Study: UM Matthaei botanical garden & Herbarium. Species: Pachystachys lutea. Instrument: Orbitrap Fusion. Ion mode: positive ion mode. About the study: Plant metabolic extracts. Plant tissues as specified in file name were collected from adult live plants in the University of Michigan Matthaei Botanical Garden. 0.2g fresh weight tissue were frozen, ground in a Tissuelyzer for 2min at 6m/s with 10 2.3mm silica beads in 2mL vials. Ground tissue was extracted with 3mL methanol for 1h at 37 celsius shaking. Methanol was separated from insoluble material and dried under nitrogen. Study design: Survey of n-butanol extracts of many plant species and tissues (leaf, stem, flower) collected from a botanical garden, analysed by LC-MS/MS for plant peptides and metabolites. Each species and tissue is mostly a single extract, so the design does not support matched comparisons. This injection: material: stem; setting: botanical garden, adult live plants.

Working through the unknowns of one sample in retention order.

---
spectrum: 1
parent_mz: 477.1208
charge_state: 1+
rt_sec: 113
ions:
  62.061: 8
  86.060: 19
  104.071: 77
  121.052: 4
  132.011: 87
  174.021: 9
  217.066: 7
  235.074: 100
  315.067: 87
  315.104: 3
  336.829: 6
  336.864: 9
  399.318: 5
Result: Precursor loses C6H10O5 to 315.067. By mass alone: 104.071 C4H10NO2+, 86.060 C4H8NO+, 62.061 C2H8NO+. No formula scored well. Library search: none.

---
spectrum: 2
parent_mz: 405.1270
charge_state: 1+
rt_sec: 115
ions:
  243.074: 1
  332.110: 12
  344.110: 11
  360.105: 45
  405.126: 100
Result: Precursor loses CH3NO to 360.105. Formula candidates: C17H22N2NaO8+, score 0.32. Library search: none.

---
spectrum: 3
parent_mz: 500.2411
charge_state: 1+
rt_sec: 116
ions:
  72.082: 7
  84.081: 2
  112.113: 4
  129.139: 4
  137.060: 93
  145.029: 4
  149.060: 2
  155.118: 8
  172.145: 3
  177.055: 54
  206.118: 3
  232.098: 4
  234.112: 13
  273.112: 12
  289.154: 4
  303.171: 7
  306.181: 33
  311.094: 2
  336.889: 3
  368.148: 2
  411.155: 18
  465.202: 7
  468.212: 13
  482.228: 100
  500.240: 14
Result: By mass alone: 155.118 C8H15N2O+, 72.082 C4H10N+. Formula candidates: C26H34N3O7+, score 0.09. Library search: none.

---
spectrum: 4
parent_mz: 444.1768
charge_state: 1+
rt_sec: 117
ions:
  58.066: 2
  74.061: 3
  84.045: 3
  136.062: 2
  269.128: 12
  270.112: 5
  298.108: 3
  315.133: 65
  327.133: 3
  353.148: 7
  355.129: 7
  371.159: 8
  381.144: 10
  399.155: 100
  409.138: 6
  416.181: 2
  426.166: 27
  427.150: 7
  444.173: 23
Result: Tentatively CC(O)C1NC(=O)C(N)Cc2ccc(O)c(c2)Oc2ccc(cc2)CC(C(=O)O)NC1=O or a related isomer (C22H25N3O7, [M+H]+). Class: Carboxylic acids and derivatives.
Chance of each structure for C22H25N3O7 [M+H]+: CC(O)C1NC(=O)C(N)Cc2ccc(O)c(c2)Oc2ccc(cc2)CC(C(=O)O)NC1=O (26%) | CC(O)C1NC(=O)C(N)Cc2ccc(O)c(c2)Oc2cccc(c2)CC(C(=O)O)NC1=O (in silico) (6%) | not listed (68%)
Fragment ions: m/z 269.128 C16H17N2O2+ (C6H9NO5 lost) | m/z 270.112 C16H16NO3+ (C6H10N2O4 lost) | m/z 315.133 C17H19N2O4+ (C5H7NO3 lost) | m/z 355.129 C19H19N2O5+ (C3H7NO2 lost) | m/z 371.159 C20H23N2O5+ (C2H3NO2 lost) | m/z 381.144 C21H21N2O5+ (CH5NO2 lost) | m/z 399.155 C21H23N2O6+ (CH3NO lost) | m/z 409.138 C22H21N2O6+ (H2O + NH3 lost) | m/z 426.166 C22H24N3O6+ (H2O lost) | m/z 427.150 C22H23N2O7+ (NH3 lost) | m/z 444.173 C22H26N3O7+ (precursor)

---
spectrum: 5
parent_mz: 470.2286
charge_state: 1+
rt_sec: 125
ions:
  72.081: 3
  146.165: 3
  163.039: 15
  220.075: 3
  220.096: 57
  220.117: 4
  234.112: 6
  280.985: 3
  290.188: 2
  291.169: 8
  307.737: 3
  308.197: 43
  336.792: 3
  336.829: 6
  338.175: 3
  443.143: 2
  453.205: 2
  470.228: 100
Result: Tentatively NCCCN(CCCCNC(=O)C=Cc1ccc(O)c(O)c1)C(=O)C=Cc1ccc(O)c(O)c1 or a related isomer (C25H31N3O6, [M+H]+).
Chance of each structure for C25H31N3O6 [M+H]+: Di-caffeoyl-spermidine, O=C(C=Cc1ccc(O)c(O)c1)NCCCCNCCCNC(=O)C=Cc1ccc(O)c(O)c1 (30%) | NCCCCN(CCCNC(=O)C=Cc1ccc(O)c(O)c1)C(=O)C=Cc1ccc(O)c(O)c1 (11%) | NCCCN(CCCCNC(=O)C=Cc1ccc(O)c(O)c1)C(=O)C=Cc1ccc(O)c(O)c1 (6%) | not listed (53%)
Fragment ions: m/z 72.081 C4H10N+ | m/z 146.165 C7H20N3+ | m/z 163.039 C9H7O3+ | m/z 220.075 C15H10NO+ | m/z 220.096 C12H14NO3+ | m/z 234.112 C13H16NO3+ | m/z 290.188 C16H24N3O2+ (C9H8O4 lost) | m/z 291.169 C16H23N2O3+ (C9H9NO3 lost) | m/z 308.197 C16H26N3O3+ (C9H6O3 lost) | m/z 338.175 C21H24NO3+ (C4H8N2O3 lost) | m/z 470.228 C25H32N3O6+ (precursor)

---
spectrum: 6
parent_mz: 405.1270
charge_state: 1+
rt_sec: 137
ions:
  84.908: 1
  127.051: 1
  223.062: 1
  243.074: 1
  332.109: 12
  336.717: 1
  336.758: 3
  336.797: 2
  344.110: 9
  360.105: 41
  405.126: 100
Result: Precursor loses CH3NO to 360.105. No formula scored well. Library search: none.

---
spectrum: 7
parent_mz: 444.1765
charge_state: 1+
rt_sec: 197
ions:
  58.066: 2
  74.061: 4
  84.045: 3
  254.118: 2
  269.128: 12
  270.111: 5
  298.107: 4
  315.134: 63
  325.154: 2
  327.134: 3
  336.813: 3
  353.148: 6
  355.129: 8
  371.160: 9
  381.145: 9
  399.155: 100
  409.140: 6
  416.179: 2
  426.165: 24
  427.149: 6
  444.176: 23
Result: Tentatively CC(O)C1NC(=O)C(N)Cc2ccc(O)c(c2)Oc2ccc(cc2)CC(C(=O)O)NC1=O or a related isomer (C22H25N3O7, [M+H]+).
Chance of each structure for C22H25N3O7 [M+H]+: CC(O)C1NC(=O)C(N)Cc2ccc(O)c(c2)Oc2ccc(cc2)CC(C(=O)O)NC1=O (20%) | CC(O)C1NC(=O)C(N)Cc2ccc(O)c(c2)Oc2cccc(c2)CC(C(=O)O)NC1=O (in silico) (6%) | not listed (74%)
Fragment ions: m/z 269.128 C16H17N2O2+ (C6H9NO5 lost) | m/z 298.107 C17H16NO4+ (C5H10N2O3 lost) | m/z 315.134 C17H19N2O4+ (C5H7NO3 lost) | m/z 355.129 C19H19N2O5+ (C3H7NO2 lost) | m/z 371.160 C20H23N2O5+ (C2H3NO2 lost) | m/z 381.145 C21H21N2O5+ (CH5NO2 lost) | m/z 399.155 C21H23N2O6+ (CH3NO lost) | m/z 409.140 C22H21N2O6+ (H2O + NH3 lost) | m/z 426.165 C22H24N3O6+ (H2O lost) | m/z 427.149 C22H23N2O7+ (NH3 lost) | m/z 444.176 C22H26N3O7+ (precursor)

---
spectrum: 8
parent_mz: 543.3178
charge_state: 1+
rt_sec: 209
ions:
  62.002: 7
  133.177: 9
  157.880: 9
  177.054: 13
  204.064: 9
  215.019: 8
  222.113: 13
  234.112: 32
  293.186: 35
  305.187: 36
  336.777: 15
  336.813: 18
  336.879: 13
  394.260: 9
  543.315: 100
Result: Tentative composition C29H43N4O6+.
Chance of each structure for C29H42N4O6 [M+H]+: COc1ccc(C=CC(=O)NCCCNCCCCNCCCNC(=O)CCc2ccc(O)c(O)c2)cc1O (16%) | COc1ccc(C=CC(=O)N(CCCN)CCCCNCCCNC(=O)CCc2ccc(O)c(O)c2)cc1O (4%) | not listed (80%)
Fragment ions: m/z 62.002 C4N+ | m/z 177.054 C10H9O3+ | m/z 204.064 C9H8N4O2+• | m/z 222.113 C12H16NO3+ | m/z 234.112 C13H16NO3+ | m/z 293.186 C16H25N2O3+ | m/z 305.187 C17H25N2O3+ | m/z 394.260 C22H36NO5+ (C7H7N3O lost) | m/z 543.315 C29H43N4O6+ (precursor)

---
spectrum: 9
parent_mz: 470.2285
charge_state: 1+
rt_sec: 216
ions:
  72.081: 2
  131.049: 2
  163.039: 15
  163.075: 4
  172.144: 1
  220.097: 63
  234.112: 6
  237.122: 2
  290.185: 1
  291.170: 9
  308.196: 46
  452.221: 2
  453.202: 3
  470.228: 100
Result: Tentatively NCCCN(CCCCNC(=O)C=Cc1ccc(O)c(O)c1)C(=O)C=Cc1ccc(O)c(O)c1 or a related isomer (C25H31N3O6, [M+H]+).
Chance of each structure for C25H31N3O6 [M+H]+: Di-caffeoyl-spermidine, O=C(C=Cc1ccc(O)c(O)c1)NCCCCNCCCNC(=O)C=Cc1ccc(O)c(O)c1 (30%) | NCCCCN(CCCNC(=O)C=Cc1ccc(O)c(O)c1)C(=O)C=Cc1ccc(O)c(O)c1 (11%) | NCCCN(CCCCNC(=O)C=Cc1ccc(O)c(O)c1)C(=O)C=Cc1ccc(O)c(O)c1 (6%) | not listed (53%)
Fragment ions: m/z 163.039 C9H7O3+ | m/z 163.075 C10H11O2+ | m/z 220.097 C12H14NO3+ | m/z 234.112 C13H16NO3+ | m/z 291.170 C16H23N2O3+ (C9H9NO3 lost) | m/z 308.196 C16H26N3O3+ (C9H6O3 lost) | m/z 453.202 C25H29N2O6+ (NH3 lost) | m/z 470.228 C25H32N3O6+ (precursor)

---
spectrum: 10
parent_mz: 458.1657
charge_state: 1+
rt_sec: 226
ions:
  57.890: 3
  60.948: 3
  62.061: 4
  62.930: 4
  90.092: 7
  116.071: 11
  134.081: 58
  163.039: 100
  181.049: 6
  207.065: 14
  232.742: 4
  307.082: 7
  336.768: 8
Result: Tentative composition C20H28NO11+.
Fragment ions: m/z 163.039 C9H7O3+ | m/z 181.049 C9H9O4+ | m/z 207.065 C11H11O4+ | m/z 307.082 C15H15O7+ (C5H13NO4 lost)

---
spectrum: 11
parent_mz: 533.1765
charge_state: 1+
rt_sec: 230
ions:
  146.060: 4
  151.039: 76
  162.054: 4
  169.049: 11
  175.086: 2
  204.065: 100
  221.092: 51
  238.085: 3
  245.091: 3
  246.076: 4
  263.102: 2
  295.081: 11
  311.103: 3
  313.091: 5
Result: Tentative composition C25H29N2O11+.
Fragment ions: m/z 151.039 C8H7O3+ | m/z 162.054 C9H8NO2+ | m/z 169.049 C8H9O4+ | m/z 204.065 C11H10NO3+ | m/z 221.092 C11H13N2O3+ | m/z 295.081 C14H15O7+ | m/z 313.091 C14H17O8+

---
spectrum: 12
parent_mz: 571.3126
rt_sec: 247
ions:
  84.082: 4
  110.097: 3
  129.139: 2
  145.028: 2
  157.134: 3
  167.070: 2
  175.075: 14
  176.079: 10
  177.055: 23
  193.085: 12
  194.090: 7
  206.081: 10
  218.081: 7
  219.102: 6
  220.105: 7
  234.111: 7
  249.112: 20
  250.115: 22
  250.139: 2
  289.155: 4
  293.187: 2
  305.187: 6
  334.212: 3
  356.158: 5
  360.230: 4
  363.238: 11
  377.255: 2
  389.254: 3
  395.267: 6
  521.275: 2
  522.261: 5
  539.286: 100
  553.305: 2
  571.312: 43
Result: Precursor loses CH4O to 539.286. Formula candidates: C30H43N4O7+, score 0.69. If right, neutral C30H42N4O7, [M+H]+. Assuming C30H43N4O7+: peaks explained: 539.286 C29H39N4O6+, 522.261 C29H36N3O6+, 395.267 C20H35N4O4+, 305.187 C17H25N2O3+, 289.155 C16H21N2O3+, 249.112 C14H17O4+, 219.102 C13H15O3+, 218.081 C12H12NO3+, 206.081 C11H12NO3+, 193.085 C11H13O3+, 177.055 C10H9O3+, 175.075 C11H11O2+, 84.082 C5H10N+. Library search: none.

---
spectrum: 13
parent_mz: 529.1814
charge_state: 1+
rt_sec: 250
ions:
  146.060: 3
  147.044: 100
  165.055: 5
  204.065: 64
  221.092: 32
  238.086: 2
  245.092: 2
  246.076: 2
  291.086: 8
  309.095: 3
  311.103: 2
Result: Tentative composition C26H29N2O10+.
Fragment ions: m/z 147.044 C9H7O2+ | m/z 165.055 C9H9O3+ | m/z 204.065 C11H10NO3+ | m/z 221.092 C11H13N2O3+ | m/z 291.086 C15H15O6+

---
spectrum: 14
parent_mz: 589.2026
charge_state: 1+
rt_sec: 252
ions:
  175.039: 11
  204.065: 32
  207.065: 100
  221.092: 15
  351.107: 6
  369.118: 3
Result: Likely formula C28H32N2O12 ([M+H]+, ion C28H33N2O12+). This scan alone may not settle the call.
Fragment ions: m/z 175.039 C10H7O3+ | m/z 204.065 C11H10NO3+ | m/z 207.065 C11H11O4+ | m/z 221.092 C11H13N2O3+ | m/z 351.107 C17H19O8+

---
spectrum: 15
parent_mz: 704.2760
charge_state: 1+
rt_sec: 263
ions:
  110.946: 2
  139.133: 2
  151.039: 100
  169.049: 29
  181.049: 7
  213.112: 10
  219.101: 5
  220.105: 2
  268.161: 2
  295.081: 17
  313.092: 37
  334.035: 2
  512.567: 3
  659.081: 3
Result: Likely formula C31H42O17 ([M+NH4]+, ion C31H46NO17+).
Fragment ions: m/z 151.039 C8H7O3+ | m/z 169.049 C8H9O4+ | m/z 181.049 C9H9O4+ | m/z 213.112 C11H17O4+ | m/z 219.101 C13H15O3+ | m/z 295.081 C14H15O7+ | m/z 313.092 C14H17O8+
